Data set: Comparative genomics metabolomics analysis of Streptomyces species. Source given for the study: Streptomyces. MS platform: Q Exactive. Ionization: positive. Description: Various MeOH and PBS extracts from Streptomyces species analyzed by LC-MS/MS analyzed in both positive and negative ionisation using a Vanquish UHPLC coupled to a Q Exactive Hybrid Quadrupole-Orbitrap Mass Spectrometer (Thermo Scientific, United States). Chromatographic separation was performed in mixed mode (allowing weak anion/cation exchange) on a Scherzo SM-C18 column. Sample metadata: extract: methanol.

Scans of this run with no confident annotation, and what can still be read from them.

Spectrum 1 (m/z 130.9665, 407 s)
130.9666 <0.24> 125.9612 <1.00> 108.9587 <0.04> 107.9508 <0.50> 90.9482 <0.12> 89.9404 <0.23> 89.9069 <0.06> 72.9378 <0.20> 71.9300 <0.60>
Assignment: Likely inorganic or metal-containing ion.

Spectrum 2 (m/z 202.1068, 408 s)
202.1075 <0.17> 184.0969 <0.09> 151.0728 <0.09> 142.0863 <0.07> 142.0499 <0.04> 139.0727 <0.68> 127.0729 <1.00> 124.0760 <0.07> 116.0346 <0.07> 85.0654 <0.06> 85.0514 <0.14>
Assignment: Ion formula probably C9H16NO4+. This scan alone may not settle the call. Much of the strong signal is not assigned to this ion.

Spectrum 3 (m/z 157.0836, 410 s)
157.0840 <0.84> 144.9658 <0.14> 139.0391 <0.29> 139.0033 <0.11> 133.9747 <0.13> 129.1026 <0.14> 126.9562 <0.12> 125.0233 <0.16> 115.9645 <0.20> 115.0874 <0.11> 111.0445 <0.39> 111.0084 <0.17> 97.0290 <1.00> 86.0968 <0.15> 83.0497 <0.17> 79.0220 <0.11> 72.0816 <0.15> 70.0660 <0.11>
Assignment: Low-mass fragments fit 115.0874 C5H11N2O+, 111.0445 C6H7O2+, 97.0290 C5H5O2+, 83.0497 C5H7O+. No confident formula. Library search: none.

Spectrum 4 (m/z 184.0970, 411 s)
168.0656 <0.11> [C8H10NO3+ (CH4 lost)] 154.0501 <0.05> [C7H8NO3+ (C2H6 lost)] 144.0657 <0.15> [C6H10NO3+ (C3H4 lost)] 140.0703 <0.10> [C7H10NO2+ (C2H4O lost)] 138.0552 <0.07> [C7H8NO2+ (C2H6O lost)] 134.9204 <0.05> 127.0396 <0.05> [C6H7O3+ (C3H7N lost)] 126.0552 <0.52> [C6H8NO2+ (C3H6O lost)] 124.0398 <0.04> [C6H6NO2+ (C3H8O lost)] 114.0553 <1.00> [C5H8NO2+ (C4H6O lost)] 113.0478 <0.04> 98.0606 <0.13> [C5H8NO+ (C4H6O2 lost)] 96.0453 <0.05> [C5H6NO+ (C4H8O2 lost)] 85.0290 <0.69> [C4H5O2+ (C5H9NO lost)] 84.0450 <0.22> [C4H6NO+] 70.0658 <0.06> [C4H8N+]
Assignment: Ion formula probably C9H14NO3+.

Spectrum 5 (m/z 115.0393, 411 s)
115.0393 <0.49> [precursor] 97.0653 <0.15> 87.0446 <1.00> [C4H7O2+ (CO lost)] 87.0083 <0.12> [C3H3O3+ (C2H4 lost)] 73.0655 <0.10> 72.0815 <0.05>
Assignment: Ion C5H7O3+, likely [M+H]+ of C5H6O3; structure open.
Chance of each structure for C5H6O3 [M+H]+: 2,3-dihydro-1,4-dioxepin-5-one, O=C1C=COCCO1, p=10%; 2H-pyran-4,5-diol, OC1=CCOC=C1O, p=3%; other, p=87%

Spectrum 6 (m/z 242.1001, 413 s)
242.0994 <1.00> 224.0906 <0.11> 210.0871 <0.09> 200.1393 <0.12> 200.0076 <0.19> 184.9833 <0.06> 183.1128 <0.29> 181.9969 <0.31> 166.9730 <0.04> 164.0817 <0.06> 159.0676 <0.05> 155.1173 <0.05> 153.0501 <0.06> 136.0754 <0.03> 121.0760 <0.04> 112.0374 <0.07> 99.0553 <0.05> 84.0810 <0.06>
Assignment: Composition C9H17NNaO5+; not identified further. This scan alone may not settle the call.

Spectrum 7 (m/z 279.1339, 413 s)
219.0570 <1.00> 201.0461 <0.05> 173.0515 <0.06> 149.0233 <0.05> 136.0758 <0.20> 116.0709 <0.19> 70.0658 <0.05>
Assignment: Ion formula probably C14H19N2O4+.

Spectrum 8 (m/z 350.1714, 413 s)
350.1711 <0.18> [precursor] 261.1241 <0.13> [C14H17N2O3+ (C3H7NO2 lost)] 233.1286 <0.09> [C13H17N2O2+] 201.1224 <0.04> 187.1079 <1.00> [C8H15N2O3+] 173.1285 <0.21> [C8H17N2O2+] 139.0723 <0.06> [C3H11N2O4+] 136.0757 <0.40> [C8H10NO+] 127.0729 <0.05> 101.0712 <0.06> [C4H9N2O+] 91.0545 <0.05> [C7H7+] 72.0813 <0.09> [C4H10N+] 70.0658 <0.95> [C4H8N+]
Assignment: Tentatively Tyr-Pro-Ala, CC(NC(=O)C1CCCN1C(=O)C(N)Cc1ccc(O)cc1)C(=O)O or a related isomer (C17H23N3O5, [M+H]+).
Chance of each structure for C17H23N3O5 [M+H]+: Tyr-Pro-Ala, CC(NC(=O)C1CCCN1C(=O)C(N)Cc1ccc(O)cc1)C(=O)O, p=63%; other, p=37%

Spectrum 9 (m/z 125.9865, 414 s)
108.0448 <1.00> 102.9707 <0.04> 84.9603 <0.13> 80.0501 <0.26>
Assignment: Likely inorganic or metal-containing ion. This scan alone may not settle the call.

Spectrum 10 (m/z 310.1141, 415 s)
310.1126 <0.06> [precursor] 175.0602 <0.16> [C7H11O5+] 136.0619 <1.00> [C5H6N5+] 127.0391 <0.13> [C6H7O3+] 115.0394 <0.05> [C5H7O3+] 97.0291 <0.11> [C5H5O2+] 85.0290 <0.72> [C4H5O2+]
Assignment: Tentatively CC(=O)OC1C(CO)OC(n2cnc3c(N)ncnc32)C1O or a related isomer (C12H15N5O5, [M+H]+).
Chance of each structure for C12H15N5O5 [M+H]+: CC(=O)OC1C(O)C(CO)OC1n1cnc2c(N)ncnc21, p=24%; CC(=O)OC1C(CO)OC(n2cnc3c(N)ncnc32)C1O, p=16%; other, p=60%

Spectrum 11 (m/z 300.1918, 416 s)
300.1915 <0.15> [precursor] 211.1443 <0.10> [C11H19N2O2+ (C3H7NO2 lost)] 187.1078 <1.00> [C8H15N2O3+] 183.1492 <0.11> [C10H19N2O+] 86.0970 <0.19> [C5H12N+] 70.0659 <0.94> [C4H8N+]
Assignment: Ion C14H26N3O4+, likely [M+H]+ of C14H25N3O4; structure open.
Chance of each structure for C14H25N3O4 [M+H]+: Ile-Pro-Ala, CCC(C)C(N)C(=O)N1CCCC1C(=O)NC(C)C(=O)O, p=16%; Leu-Pro-Ala, CC(C)CC(N)C(=O)N1CCCC1C(=O)NC(C)C(=O)O, p=11%; other, p=73%

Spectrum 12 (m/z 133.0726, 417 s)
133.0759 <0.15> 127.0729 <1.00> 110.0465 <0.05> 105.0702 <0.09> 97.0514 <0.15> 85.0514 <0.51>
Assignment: Precursor loses 2 H2O to 97.0514. No confident formula. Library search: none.

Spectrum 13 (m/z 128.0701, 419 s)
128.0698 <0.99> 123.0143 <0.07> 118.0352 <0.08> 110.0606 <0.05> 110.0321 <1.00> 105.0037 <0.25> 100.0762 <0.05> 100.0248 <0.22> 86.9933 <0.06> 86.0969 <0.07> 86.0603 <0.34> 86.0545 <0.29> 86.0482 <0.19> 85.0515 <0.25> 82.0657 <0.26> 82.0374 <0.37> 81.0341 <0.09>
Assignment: Precursor loses C2H2O to 86.0603, CH2O2 to 82.0657. Low-mass fragments fit 110.0606 C6H8NO+, 100.0762 C5H10NO+, 86.0603 C4H8NO+, 82.0657 C5H8N+, 81.0341 C5H5O+. No confident formula. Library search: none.

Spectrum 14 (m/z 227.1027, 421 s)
227.1048 <0.14> [precursor] 209.0921 <0.76> [C10H13N2O3+ (H2O lost)] 203.9384 <0.08> 181.0972 <0.59> [C9H13N2O2+ (CH2O2 lost)] 139.0730 <0.05> 125.0712 <0.05> [C6H9N2O+] 116.0709 <0.12> [C5H10NO2+] 84.0450 <0.32> [C4H6NO+] 70.0658 <1.00> [C4H8N+]
Assignment: [M+H]+ of C10H14N2O4; probably Cyclo(Pro-Glu), O=C(O)CCC1NC(=O)C2CCCN2C1=O or a near isomer.
Chance of each structure for C10H14N2O4 [M+H]+: Cyclo(Pro-Glu), O=C(O)CCC1NC(=O)C2CCCN2C1=O, p=72%; other, p=28%

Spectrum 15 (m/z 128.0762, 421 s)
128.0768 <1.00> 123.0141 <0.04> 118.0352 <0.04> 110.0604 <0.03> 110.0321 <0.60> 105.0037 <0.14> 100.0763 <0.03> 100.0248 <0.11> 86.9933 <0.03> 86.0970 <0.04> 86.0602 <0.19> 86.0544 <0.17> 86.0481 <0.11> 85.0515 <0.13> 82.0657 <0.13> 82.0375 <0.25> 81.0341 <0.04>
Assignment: No confident formula. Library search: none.

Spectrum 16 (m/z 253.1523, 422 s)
253.1531 <0.42> [precursor] 154.0838 <0.07> [C6H13NNaO2+ (C5H9NO lost)] 139.0723 <0.06> [C6H12NaO2+] 137.0459 <1.00> 127.0729 <0.20> [C5H12NaO2+]
Assignment: Ion C11H22N2NaO3+, likely [M+Na]+ of C11H22N2O3; structure open. This scan alone may not settle the call.

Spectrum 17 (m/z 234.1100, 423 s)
234.1112 <0.06> [precursor] 139.0727 <0.95> [C6H12NaO2+ (C5H5NO lost)] 131.9744 <0.05> 127.0728 <1.00> [C5H12NaO2+] 113.9641 <0.07> 108.0448 <0.31> [C6H6NO+] 90.0555 <0.16> [C3H8NO2+] 85.0290 <0.18> [C4H5O2+]
Assignment: Ion formula probably C11H17NNaO3+. This scan alone may not settle the call.

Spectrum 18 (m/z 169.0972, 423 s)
169.0974 <1.00> [precursor] 151.0865 <0.84> [C8H11N2O+ (H2O lost)] 151.0392 <0.33> 146.9613 <0.24> 145.9241 <0.10> 133.0757 <0.10> [C8H9N2+ (2 H2O lost)] 133.0285 <0.63> 128.9509 <0.17> 125.0711 <0.19> [C6H9N2O+ (C2H4O lost)] 123.0807 <0.10> 123.0443 <0.69> [C7H7O2+ (CH6N2 lost)] 121.0762 <0.18> [C7H9N2+ (CH4O2 lost)] 113.0235 <0.10> 111.0443 <0.24> [C6H7O2+ (C2H6N2 lost)] 109.0762 <0.19> [C6H9N2+ (C2H4O2 lost)] 109.0652 <0.12> [C7H9O+ (CH4N2O lost)] 98.0605 <0.15> [C5H8NO+ (C3H5NO lost)] 70.0659 <0.52> [C4H8N+ (C4H5NO2 lost)]
Assignment: Ion C8H13N2O2+, likely [M+H]+ of C8H12N2O2; structure open.
Chance of each structure for C8H12N2O2 [M+H]+: Cyclo(-Ala-Pro), CC1N=C(O)C2CCCN2C1=O, p=55%; N-prop-2-enoylpyrrolidine-2-carboxamide, C=CC(=O)NC(=O)C1CCCN1, p=4%; other, p=41%

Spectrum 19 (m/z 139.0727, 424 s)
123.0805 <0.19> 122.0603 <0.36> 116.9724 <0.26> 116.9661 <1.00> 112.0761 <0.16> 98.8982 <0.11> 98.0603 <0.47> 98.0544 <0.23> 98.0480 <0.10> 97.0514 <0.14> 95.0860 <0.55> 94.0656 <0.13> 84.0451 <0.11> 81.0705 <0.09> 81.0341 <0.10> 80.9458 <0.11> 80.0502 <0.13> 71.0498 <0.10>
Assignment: Low-mass fragments fit 98.0603 C5H8NO+, 97.0514 C3H5N4+, 94.0656 C6H8N+, 81.0341 C5H5O+, 71.0498 C4H7O+. No confident formula. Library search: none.

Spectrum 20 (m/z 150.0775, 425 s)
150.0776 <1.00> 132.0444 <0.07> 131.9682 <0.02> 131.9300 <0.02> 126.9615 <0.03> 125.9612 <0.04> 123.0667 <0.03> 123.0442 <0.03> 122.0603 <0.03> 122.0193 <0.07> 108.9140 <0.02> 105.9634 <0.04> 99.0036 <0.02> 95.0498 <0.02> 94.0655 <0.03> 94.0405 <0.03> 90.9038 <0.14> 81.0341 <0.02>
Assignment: Ion formula probably C6H8N5+.

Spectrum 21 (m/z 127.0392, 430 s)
127.0393 <0.50> [precursor] 109.0287 <0.85> [C6H5O2+ (H2O lost)] 85.0514 <1.00> 81.0340 <0.39> [C5H5O+ (CH2O2 lost)]
Assignment: Composition C6H7O3+; not identified further. Class: Phenols. Possibly formed in the source.

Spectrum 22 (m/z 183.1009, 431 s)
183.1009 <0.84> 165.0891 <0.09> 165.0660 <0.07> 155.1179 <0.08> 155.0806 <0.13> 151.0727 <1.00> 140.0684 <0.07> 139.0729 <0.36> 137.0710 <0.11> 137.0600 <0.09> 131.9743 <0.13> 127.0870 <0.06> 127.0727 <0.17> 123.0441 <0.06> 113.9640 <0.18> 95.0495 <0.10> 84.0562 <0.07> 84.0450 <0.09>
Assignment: Ion formula probably C10H15O3+. This scan alone may not settle the call. Much of the strong signal is not assigned to this ion.

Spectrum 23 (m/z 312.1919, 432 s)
312.1916 <0.07> [precursor] 197.1286 <0.41> [C10H17N2O2+] 184.9332 <0.05> 169.1336 <0.70> [C9H17N2O+] 154.0862 <0.05> [C8H12NO2+] 140.0705 <0.07> [C7H10NO2+] 139.0730 <0.05> 116.0709 <0.26> [C5H10NO2+] 72.0815 <0.05> [C4H10N+] 70.0659 <1.00> [C4H8N+]
Assignment: Tentatively Pro-Val-Pro, CC(C)C(NC(=O)C1CCCN1)C(=O)N1CCCC1C(=O)O or a related isomer (C15H25N3O4, [M+H]+).
Chance of each structure for C15H25N3O4 [M+H]+: Pro-Val-Pro, CC(C)C(NC(=O)C1CCCN1)C(=O)N1CCCC1C(=O)O, p=62%; Val-pro-pro, CC(C)C(N)C(=O)N1CCCC1C(=O)N1CCCC1C(=O)O, p=6%; other, p=32%

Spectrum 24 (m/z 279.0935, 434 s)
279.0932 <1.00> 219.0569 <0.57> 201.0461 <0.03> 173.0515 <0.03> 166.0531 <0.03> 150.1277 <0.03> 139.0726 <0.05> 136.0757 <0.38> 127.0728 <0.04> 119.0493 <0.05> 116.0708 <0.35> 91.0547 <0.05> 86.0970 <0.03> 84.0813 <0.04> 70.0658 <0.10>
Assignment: Low-mass fragments fit 136.0757 C8H10NO+, 116.0708 C5H10NO2+, 84.0813 C5H10N+, 70.0658 C4H8N+. No confident formula. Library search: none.

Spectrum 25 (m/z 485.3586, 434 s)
485.3585 <0.59> [precursor] 285.1809 <0.04> [C14H25N2O4+] 184.1697 <1.00> [C11H22NO+] 169.0972 <0.05> [C8H13N2O2+] 128.1071 <0.06> [C7H14NO+] 85.0653 <0.04> [C5H9O+] 84.0814 <0.22> [C5H10N+]
Assignment: Ion formula probably C26H49N2O6+.
Chance of each structure for C26H48N2O6 [M+H]+: CC1(C)CC(O)CC(C)(C)N1CCOC(=O)CCC(=O)OCCN1C(C)(C)CC(O)CC1(C)C (in silico), p=16%; other, p=84%
